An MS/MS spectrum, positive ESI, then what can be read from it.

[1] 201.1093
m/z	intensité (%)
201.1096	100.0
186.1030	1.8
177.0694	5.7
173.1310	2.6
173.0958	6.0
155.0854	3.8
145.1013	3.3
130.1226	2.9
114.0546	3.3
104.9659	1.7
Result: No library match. No confident formula. Observed at 3.1 min.

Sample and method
Source given for the study: environmental samples
MS platform: Q Exactive
Preparation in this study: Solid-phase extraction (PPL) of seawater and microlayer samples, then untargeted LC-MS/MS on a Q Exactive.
Extract: solid-phase extraction (PPL)
Setting: seaspray mesocosm
Material: filter
Title: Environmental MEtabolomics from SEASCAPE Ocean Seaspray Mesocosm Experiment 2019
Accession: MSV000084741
